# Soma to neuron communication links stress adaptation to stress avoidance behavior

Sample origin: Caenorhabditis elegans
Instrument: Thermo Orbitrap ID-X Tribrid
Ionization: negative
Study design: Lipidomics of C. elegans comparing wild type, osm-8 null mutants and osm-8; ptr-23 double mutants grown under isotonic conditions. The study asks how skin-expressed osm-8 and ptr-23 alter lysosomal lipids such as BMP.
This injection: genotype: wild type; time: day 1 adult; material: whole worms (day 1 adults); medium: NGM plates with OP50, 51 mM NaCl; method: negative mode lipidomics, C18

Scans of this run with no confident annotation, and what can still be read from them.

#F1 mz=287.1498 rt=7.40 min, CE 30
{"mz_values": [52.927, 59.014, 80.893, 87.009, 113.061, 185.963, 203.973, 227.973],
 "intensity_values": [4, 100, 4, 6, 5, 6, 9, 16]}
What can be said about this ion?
Ion formula probably C14H23O6-. (p = 0.57) The spectrum may be mixed.
Annotated peaks: 113.061 = C6H9O2- (loss of C8H14O4); 87.009 = C3H3O3-; 59.014 = C2H3O2-

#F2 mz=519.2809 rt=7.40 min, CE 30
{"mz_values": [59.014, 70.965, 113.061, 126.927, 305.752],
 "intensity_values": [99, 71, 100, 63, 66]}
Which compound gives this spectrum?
Ion formula probably C25H43O11-. This ion alone may not settle the call. Some main peaks are unassigned, so the spectrum may be mixed. The spectrum may be mixed.

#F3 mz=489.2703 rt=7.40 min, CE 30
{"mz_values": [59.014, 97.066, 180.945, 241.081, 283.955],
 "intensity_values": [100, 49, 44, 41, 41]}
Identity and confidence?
Ion formula probably C24H41O10-. This scan alone may not settle the call. (p = 0.81) The spectrum may be mixed.
Annotated peaks: 97.066 = C6H9O-; 59.014 = C2H3O2-

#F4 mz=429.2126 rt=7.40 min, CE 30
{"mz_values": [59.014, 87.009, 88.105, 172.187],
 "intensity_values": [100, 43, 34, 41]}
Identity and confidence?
Ion formula probably C21H33O9-. (p = 0.76) The spectrum may be mixed.
Annotated peaks: 87.009 = C3H3O3-; 59.014 = C2H3O2-

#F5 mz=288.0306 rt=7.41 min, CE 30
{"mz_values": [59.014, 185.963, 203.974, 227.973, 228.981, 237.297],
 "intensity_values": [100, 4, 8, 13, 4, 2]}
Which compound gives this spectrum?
Tentative formulas, best first: C11H12Cl2N3O2- (score 0.58, explains 84%). If right, neutral C11H13Cl2N3O2, [M-H]-. Assuming C11H12Cl2N3O2-: assigned ions: 227.973 C8H4Cl2N3O-, 203.974 C6H4Cl2N3O-, 185.963 C6H2Cl2N3-, 59.014 C2H3O2-. The spectrum may be mixed.

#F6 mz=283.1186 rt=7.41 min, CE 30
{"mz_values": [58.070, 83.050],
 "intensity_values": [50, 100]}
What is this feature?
Ion formula C14H19O6-; adduct and structure open. This scan alone may not settle the call. (p = 0.97) The spectrum may be mixed.
Annotated peaks: 83.050 = C5H7O-

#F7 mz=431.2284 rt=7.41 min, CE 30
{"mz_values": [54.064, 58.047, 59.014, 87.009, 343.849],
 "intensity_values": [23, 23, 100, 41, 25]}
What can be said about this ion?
Ion formula C21H35O9-; adduct and structure open. This scan alone may not settle the call. (p = 0.96) The spectrum may be mixed.
Annotated peaks: 87.009 = C3H3O3-; 59.014 = C2H3O2-

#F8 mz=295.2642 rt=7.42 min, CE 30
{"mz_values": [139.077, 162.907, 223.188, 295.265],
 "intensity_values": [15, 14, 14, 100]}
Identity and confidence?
Ion formula probably C19H35O2-. This scan alone may not settle the call. The spectrum may be mixed.
